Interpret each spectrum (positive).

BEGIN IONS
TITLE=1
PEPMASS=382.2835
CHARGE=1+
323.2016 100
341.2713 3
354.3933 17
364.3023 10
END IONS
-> Best ion formula, uncertain: C24H36N3O+. A better scan would help confirm this. Elutes at 685 s.

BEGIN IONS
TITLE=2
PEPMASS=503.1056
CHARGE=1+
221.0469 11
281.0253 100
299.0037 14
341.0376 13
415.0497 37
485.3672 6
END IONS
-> Reads as siloxane background ion. A better scan would help confirm this. Elutes at 688 s.

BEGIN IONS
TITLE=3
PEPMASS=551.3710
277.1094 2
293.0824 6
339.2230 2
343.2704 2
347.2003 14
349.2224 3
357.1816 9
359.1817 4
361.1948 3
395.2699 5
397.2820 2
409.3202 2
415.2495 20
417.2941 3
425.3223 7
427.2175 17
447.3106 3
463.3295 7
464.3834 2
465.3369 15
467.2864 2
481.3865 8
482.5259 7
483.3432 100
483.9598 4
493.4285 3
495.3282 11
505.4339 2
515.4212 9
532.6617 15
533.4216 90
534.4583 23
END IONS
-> Composition C35H51O5+; not identified further. A better scan would help confirm this. Elutes at 677 s.

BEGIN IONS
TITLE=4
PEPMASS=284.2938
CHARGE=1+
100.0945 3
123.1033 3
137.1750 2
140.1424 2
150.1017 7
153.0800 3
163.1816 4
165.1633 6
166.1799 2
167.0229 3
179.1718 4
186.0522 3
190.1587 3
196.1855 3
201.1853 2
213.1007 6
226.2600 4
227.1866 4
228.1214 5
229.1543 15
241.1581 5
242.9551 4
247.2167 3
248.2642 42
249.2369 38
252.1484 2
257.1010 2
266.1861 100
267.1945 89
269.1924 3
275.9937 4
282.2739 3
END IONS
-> Best ion formula, uncertain: C18H38NO+. Much of the strong signal is not assigned to this ion. Elutes at 679 s.

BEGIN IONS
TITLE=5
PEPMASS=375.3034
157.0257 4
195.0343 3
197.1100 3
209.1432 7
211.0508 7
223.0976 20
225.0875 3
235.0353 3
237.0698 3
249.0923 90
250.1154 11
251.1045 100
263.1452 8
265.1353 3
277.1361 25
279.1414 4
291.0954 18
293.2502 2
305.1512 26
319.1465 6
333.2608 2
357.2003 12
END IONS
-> Composition C28H39+; not identified further. A better scan would help confirm this. Much of the strong signal is not assigned to this ion. Elutes at 678 s.

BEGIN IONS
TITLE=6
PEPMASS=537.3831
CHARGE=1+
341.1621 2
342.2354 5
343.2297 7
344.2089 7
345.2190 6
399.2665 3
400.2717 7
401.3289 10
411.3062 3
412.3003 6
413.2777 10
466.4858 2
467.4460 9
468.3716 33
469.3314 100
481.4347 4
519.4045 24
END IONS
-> Best ion formula, uncertain: C35H51O4+. What was isolated is the M+2 isotope of that ion. Elutes at 676 s.

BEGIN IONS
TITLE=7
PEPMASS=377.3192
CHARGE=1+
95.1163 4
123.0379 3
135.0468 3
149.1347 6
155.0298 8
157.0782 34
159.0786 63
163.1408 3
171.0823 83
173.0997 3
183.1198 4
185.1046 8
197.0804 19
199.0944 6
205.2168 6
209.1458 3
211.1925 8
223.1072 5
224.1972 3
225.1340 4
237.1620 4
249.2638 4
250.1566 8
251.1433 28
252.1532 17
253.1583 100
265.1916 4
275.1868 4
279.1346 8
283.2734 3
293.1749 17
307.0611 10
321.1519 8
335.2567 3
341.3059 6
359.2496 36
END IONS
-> Best ion formula, uncertain: C28H41+. A better scan would help confirm this. Much of the strong signal is not assigned to this ion. Elutes at 678 s.

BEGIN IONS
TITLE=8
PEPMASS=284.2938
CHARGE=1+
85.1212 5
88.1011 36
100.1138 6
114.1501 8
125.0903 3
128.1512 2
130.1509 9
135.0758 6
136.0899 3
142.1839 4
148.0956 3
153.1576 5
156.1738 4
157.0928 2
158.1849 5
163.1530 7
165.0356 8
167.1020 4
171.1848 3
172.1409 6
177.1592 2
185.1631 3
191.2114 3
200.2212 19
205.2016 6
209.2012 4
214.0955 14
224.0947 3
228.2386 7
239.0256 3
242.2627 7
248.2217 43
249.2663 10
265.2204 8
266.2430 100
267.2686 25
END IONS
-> Composition C18H38NO+; not identified further. Elutes at 699 s.

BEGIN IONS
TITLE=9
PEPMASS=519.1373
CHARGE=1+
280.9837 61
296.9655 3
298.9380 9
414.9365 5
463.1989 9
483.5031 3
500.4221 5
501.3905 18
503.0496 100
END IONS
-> Reads as siloxane background ion. A better scan would help confirm this. Elutes at 695 s.

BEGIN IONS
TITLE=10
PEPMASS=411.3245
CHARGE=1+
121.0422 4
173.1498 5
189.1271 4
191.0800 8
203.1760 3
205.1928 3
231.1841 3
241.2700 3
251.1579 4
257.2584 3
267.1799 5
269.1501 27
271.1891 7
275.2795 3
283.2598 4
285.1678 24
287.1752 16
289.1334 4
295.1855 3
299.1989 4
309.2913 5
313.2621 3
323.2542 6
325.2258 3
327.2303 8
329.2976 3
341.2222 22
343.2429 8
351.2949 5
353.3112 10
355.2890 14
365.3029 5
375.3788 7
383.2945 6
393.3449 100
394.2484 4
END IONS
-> Best ion formula, uncertain: C28H43O2+. A better scan would help confirm this. Much of the strong signal is not assigned to this ion. Elutes at 694 s.

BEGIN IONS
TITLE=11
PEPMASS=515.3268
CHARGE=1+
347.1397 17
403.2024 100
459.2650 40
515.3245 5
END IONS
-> C31H48O4P+; most likely C31H47O4P as [M+H]+. No structure assigned. Elutes at 680 s.
Assigned peaks: 515.3245: C31H48O4P+ precursor | 459.2650: C27H40O4P+ (loss of C4H8) | 403.2024: C23H32O4P+ | 347.1397: C19H24O4P+

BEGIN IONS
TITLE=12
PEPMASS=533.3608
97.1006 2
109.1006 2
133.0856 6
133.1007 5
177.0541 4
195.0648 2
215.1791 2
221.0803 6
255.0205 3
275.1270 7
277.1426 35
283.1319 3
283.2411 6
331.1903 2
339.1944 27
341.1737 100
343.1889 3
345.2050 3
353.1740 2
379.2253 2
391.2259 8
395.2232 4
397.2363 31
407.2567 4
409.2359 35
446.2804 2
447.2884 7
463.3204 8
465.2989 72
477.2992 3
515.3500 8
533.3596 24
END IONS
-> Best ion formula, uncertain: C35H49O4+. Elutes at 682 s.
Assigned peaks: 533.3596: C35H49O4+ precursor | 515.3500: C35H47O3+ (loss of H2O) | 465.2989: C30H41O4+ (loss of C5H8) | 463.3204: C31H43O3+ (loss of C4H6O) | 447.2884: C30H39O3+ (loss of C5H10O) | 409.2359: C26H33O4+ | 397.2363: C25H33O4+ | 391.2259: C26H31O3+ | 341.1737: C21H25O4+ | 339.1944: C22H27O3+ | 283.2411: C21H31+ | 277.1426: C16H21O4+ | 275.1270: C16H19O4+ | 221.0803: C12H13O4+ | 177.0541: C10H9O3+ | 133.1007: C10H13+

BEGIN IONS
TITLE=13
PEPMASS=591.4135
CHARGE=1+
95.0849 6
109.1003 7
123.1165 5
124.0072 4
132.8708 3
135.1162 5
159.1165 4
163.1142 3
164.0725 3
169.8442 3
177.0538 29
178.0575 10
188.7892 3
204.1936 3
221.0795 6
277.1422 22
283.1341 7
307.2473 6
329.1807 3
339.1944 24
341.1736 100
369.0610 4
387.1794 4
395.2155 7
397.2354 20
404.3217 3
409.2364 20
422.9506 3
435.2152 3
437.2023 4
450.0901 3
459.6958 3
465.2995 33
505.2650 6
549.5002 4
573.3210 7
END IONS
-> Small ions: 109.1003 C8H13+, 95.0849 C7H11+. Ranked ion formulas (unconfirmed): C37H55N2O4+ 0.24. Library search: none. Elutes at 688 s.

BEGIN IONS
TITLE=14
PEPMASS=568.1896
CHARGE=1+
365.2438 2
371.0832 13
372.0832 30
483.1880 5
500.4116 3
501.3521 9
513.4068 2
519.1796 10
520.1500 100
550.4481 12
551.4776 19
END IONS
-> Reads as siloxane background ion. A better scan would help confirm this. Elutes at 684 s.

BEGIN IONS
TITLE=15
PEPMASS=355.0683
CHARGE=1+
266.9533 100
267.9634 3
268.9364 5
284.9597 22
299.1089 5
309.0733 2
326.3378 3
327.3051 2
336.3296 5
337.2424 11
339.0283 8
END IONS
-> Reads as siloxane background ion. A better scan would help confirm this. Elutes at 688 s.

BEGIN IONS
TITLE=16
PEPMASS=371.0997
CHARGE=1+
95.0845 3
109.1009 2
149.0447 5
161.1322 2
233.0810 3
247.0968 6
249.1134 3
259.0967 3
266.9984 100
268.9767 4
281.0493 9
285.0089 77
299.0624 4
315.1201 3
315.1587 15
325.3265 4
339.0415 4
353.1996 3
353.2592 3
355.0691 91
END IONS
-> Reads as siloxane background ion. Elutes at 695 s.

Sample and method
Source given for the study: soil microbial community
Acquired on: LTQ Orbitrap Velos Pro
Time: 30 min after wet-up
Material: arid grassland soil
Method: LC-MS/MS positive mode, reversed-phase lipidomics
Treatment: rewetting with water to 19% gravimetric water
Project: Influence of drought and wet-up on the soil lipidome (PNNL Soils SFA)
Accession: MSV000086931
